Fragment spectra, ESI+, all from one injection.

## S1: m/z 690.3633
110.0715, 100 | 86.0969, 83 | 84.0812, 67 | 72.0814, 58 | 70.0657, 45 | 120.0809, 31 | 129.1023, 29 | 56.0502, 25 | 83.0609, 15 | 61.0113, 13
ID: By mass alone: 120.0809 C8H10N+, 110.0715 C5H8N3+, 86.0969 C5H12N+, 84.0812 C5H10N+, 83.0609 C4H7N2+, 72.0814 C4H10N+, 70.0657 C4H8N+, 56.0502 C3H6N+. No formula scored well. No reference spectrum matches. Retention 6.0 min.

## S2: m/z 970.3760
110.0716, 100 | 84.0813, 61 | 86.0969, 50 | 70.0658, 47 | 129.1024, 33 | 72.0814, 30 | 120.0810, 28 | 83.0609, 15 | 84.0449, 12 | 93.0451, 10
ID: By mass alone: 120.0810 C8H10N+, 110.0716 C5H8N3+, 93.0451 C5H5N2+, 86.0969 C5H12N+, 84.0813 C5H10N+, 84.0449 C4H6NO+, 83.0609 C4H7N2+, 72.0814 C4H10N+, 70.0658 C4H8N+. No formula scored well. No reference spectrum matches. Retention 6.0 min.

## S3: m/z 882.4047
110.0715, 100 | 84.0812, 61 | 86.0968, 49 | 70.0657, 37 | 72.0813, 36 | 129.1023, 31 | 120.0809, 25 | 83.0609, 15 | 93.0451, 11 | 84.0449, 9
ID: By mass alone: 120.0809 C8H10N+, 110.0715 C5H8N3+, 93.0451 C5H5N2+, 86.0968 C5H12N+, 84.0812 C5H10N+, 84.0449 C4H6NO+, 83.0609 C4H7N2+, 72.0813 C4H10N+, 70.0657 C4H8N+. No formula scored well. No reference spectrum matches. Retention 5.9 min.

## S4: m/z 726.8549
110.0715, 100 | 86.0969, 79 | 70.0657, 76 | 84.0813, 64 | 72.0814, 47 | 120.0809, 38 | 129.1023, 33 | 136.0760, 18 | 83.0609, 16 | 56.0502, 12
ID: By mass alone: 120.0809 C8H10N+, 110.0715 C5H8N3+, 86.0969 C5H12N+, 84.0813 C5H10N+, 83.0609 C4H7N2+, 72.0814 C4H10N+, 70.0657 C4H8N+, 56.0502 C3H6N+. No formula scored well. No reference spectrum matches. Retention 6.0 min.

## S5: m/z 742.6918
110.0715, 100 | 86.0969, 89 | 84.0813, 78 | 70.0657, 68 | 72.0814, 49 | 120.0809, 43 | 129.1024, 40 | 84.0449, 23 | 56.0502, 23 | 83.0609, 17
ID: By mass alone: 120.0809 C8H10N+, 110.0715 C5H8N3+, 86.0969 C5H12N+, 84.0813 C5H10N+, 84.0449 C4H6NO+, 83.0609 C4H7N2+, 72.0814 C4H10N+, 70.0657 C4H8N+, 56.0502 C3H6N+. No formula scored well. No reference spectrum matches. Retention 6.0 min.

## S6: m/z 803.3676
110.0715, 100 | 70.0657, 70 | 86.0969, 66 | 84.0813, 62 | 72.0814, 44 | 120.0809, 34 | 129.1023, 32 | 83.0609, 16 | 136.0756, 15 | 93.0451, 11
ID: By mass alone: 120.0809 C8H10N+, 110.0715 C5H8N3+, 93.0451 C5H5N2+, 86.0969 C5H12N+, 84.0813 C5H10N+, 83.0609 C4H7N2+, 72.0814 C4H10N+, 70.0657 C4H8N+. No formula scored well. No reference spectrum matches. Retention 6.0 min.

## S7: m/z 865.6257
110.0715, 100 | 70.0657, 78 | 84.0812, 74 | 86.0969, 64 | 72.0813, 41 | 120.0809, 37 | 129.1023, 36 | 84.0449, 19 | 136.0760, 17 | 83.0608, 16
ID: By mass alone: 120.0809 C8H10N+, 110.0715 C5H8N3+, 86.0969 C5H12N+, 84.0812 C5H10N+, 84.0449 C4H6NO+, 83.0608 C4H7N2+, 72.0813 C4H10N+, 70.0657 C4H8N+. No formula scored well. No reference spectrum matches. Retention 6.0 min.

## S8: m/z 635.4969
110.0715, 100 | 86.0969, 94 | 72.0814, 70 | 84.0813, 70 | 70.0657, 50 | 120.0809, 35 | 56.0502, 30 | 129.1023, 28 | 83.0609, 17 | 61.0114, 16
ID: By mass alone: 120.0809 C8H10N+, 110.0715 C5H8N3+, 86.0969 C5H12N+, 84.0813 C5H10N+, 83.0609 C4H7N2+, 72.0814 C4H10N+, 70.0657 C4H8N+, 56.0502 C3H6N+. No formula scored well. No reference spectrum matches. Retention 5.9 min.

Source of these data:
Sample origin: Golden Syrian hamster
Acquired on: Q Exactive Plus
Study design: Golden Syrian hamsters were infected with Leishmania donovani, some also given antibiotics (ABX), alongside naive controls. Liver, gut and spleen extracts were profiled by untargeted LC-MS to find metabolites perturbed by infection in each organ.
Sample metadata: treatment: no antibiotics; material: spleen; health: infected with Leishmania donovani; method: C8 column, positive mode, Q Exactive Plus
Title: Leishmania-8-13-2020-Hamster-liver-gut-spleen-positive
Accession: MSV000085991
